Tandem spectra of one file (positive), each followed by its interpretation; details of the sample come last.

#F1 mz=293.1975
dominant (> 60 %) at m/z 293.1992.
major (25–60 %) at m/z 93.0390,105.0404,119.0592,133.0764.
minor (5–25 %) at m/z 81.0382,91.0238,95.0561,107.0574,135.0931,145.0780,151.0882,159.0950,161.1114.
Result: By mass alone: 133.0764 C8H9N2+. Observed at 1.4 min.

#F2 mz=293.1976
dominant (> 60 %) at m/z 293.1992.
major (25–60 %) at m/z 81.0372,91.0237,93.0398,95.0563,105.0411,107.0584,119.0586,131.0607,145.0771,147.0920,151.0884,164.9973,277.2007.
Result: By mass alone: 147.0920 C9H11N2+, 131.0607 C8H7N2+. Observed at 1.5 min.

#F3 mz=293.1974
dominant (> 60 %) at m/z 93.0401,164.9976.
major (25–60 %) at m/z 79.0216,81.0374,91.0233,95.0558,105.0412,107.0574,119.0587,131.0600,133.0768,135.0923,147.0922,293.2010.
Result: By mass alone: 147.0922 C9H11N2+, 131.0600 C8H7N2+. Observed at 1.5 min.

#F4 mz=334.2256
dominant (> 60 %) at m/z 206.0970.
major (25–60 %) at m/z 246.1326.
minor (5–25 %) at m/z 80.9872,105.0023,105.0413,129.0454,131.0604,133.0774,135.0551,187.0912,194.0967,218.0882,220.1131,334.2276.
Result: By mass alone: 131.0604 C8H7N2+. Observed at 1.5 min.

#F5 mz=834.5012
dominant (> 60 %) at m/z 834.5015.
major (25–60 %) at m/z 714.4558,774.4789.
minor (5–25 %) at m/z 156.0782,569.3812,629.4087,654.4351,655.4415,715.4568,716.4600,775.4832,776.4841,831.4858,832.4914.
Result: Precursor loses C2H4O2 to 774.4789, C6H12O6 to 654.4351. Observed at 1.5 min.

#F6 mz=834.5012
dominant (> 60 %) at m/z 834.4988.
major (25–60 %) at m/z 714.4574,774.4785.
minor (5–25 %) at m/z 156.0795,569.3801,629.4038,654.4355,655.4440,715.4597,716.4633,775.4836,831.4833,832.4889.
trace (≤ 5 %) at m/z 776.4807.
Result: Precursor loses C2H4O2 to 774.4785, C6H12O6 to 654.4355. Observed at 1.6 min.

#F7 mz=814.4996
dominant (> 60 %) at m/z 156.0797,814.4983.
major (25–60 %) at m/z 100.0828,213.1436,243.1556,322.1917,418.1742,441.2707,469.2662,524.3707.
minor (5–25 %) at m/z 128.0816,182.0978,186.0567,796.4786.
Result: By mass alone: 128.0816 C5H10N3O+. Observed at 1.6 min.

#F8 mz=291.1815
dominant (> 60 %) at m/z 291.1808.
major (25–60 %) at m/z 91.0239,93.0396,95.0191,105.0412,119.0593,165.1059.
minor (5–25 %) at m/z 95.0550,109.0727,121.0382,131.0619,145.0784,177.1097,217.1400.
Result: Not annotated. Observed at 1.6 min.

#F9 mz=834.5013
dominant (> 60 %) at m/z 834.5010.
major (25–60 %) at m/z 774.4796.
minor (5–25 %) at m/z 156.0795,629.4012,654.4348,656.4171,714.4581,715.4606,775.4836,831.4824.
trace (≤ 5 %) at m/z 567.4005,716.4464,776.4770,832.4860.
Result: Precursor loses C2H4O2 to 774.4796, C6H12O6 to 654.4348. Observed at 1.6 min.

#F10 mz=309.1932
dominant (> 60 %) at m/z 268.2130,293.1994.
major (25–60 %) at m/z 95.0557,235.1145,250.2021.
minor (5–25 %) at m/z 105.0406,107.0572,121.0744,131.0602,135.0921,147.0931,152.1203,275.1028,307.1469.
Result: By mass alone: 135.0921 C8H11N2+, 131.0602 C8H7N2+. Observed at 1.6 min.

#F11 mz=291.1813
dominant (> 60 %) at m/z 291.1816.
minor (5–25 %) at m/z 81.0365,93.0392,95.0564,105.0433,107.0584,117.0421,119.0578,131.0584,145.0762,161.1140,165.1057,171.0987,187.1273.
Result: By mass alone: 145.0762 C9H9N2+. Observed at 1.6 min.

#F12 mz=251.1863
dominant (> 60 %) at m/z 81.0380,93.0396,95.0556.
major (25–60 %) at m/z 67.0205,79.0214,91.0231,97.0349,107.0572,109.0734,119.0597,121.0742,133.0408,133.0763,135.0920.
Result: By mass alone: 135.0920 C8H11N2+, 133.0763 C8H9N2+. Observed at 1.7 min.

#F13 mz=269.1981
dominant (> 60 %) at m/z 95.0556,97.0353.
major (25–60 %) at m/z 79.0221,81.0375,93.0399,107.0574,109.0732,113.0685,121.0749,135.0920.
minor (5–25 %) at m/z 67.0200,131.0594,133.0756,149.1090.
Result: By mass alone: 135.0920 C8H11N2+, 133.0756 C8H9N2+. Observed at 1.7 min.

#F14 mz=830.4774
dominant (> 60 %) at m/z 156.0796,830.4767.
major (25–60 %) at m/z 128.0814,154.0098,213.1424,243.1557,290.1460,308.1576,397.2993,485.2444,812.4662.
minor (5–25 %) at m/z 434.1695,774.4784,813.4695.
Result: Precursor loses H2O to 812.4662. By mass alone: 128.0814 C5H10N3O+. Observed at 1.7 min.

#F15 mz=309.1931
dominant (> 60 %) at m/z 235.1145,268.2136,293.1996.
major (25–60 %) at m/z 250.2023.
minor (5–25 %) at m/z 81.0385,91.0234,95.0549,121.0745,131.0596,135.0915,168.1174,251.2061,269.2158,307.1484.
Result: By mass alone: 135.0915 C8H11N2+. Observed at 1.7 min.

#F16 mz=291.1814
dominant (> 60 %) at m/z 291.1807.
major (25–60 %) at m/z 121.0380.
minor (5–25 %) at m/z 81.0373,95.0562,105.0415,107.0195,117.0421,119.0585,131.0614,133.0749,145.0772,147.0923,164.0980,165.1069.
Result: By mass alone: 147.0923 C9H11N2+. Observed at 1.7 min.

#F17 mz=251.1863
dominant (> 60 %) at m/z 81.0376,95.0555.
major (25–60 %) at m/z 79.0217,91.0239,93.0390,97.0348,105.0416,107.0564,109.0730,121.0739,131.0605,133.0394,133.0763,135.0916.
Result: By mass alone: 135.0916 C8H11N2+, 133.0763 C8H9N2+. Observed at 1.7 min.

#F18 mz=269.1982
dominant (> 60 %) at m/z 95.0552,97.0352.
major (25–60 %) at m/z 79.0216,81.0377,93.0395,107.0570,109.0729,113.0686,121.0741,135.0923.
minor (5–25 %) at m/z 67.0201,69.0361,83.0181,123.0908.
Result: Not annotated. Observed at 1.7 min.

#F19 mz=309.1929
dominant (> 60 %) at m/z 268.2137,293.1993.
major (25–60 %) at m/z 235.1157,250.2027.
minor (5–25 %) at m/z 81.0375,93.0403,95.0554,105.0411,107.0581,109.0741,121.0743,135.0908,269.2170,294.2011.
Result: No confident match or formula. Observed at 1.7 min.

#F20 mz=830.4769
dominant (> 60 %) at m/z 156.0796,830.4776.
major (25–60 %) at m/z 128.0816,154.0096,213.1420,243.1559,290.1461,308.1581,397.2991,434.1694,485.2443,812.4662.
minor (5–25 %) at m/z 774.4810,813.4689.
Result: Precursor loses H2O to 812.4662. By mass alone: 128.0816 C5H10N3O+. Observed at 1.7 min.

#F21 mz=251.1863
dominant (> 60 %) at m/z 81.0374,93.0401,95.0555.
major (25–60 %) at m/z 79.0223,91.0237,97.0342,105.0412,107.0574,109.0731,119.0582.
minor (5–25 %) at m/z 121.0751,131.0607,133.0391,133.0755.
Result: By mass alone: 133.0755 C8H9N2+. Observed at 1.7 min.

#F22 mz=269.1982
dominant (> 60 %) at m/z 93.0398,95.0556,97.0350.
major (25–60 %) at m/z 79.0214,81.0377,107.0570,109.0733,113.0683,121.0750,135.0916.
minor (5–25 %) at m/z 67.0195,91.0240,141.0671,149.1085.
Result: By mass alone: 135.0916 C8H11N2+. Observed at 1.7 min.

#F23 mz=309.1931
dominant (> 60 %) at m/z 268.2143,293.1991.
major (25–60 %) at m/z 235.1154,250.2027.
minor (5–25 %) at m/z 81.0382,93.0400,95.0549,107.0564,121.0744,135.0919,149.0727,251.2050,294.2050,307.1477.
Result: By mass alone: 135.0919 C8H11N2+. Observed at 1.7 min.

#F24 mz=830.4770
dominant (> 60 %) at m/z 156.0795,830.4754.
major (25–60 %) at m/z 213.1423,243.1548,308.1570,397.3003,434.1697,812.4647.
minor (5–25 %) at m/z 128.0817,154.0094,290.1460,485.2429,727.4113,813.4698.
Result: Precursor loses H2O to 812.4647. By mass alone: 128.0817 C5H10N3O+. Observed at 1.7 min.

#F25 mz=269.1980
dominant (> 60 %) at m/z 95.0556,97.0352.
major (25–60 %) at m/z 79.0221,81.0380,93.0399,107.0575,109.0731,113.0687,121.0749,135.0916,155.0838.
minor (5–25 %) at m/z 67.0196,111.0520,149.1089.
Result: By mass alone: 135.0916 C8H11N2+. Observed at 1.8 min.

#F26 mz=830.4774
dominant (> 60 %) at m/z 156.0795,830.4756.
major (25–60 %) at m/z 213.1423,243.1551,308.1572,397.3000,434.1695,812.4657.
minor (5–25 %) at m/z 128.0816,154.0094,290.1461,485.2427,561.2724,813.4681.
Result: Precursor loses H2O to 812.4657. By mass alone: 128.0816 C5H10N3O+. Observed at 1.8 min.

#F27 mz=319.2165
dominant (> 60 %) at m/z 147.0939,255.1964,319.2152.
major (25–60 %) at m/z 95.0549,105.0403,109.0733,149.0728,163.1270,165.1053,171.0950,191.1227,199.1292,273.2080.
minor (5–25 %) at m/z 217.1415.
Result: No confident match or formula. Observed at 2.0 min.

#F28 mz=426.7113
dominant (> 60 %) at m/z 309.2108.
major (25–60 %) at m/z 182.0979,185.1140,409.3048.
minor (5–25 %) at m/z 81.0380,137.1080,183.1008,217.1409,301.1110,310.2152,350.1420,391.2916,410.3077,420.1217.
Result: No confident match or formula. Observed at 2.0 min.

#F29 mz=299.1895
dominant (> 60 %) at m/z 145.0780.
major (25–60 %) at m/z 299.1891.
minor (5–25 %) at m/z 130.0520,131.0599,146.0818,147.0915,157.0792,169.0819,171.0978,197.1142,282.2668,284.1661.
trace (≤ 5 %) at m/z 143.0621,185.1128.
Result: Not annotated. Observed at 2.0 min.

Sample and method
Organism or sample type: Moorena bouillonii
Mass spectrometer: impact HD
Shrimp association: nonshrimp
Setting: Guam
Material: cyanobacterial biomass
Latitude and longitude as deposited: 13.44 N, 144.64 E
Extract: dichloromethane-methanol (2:1)
Study: Moorena bouillonii extracts
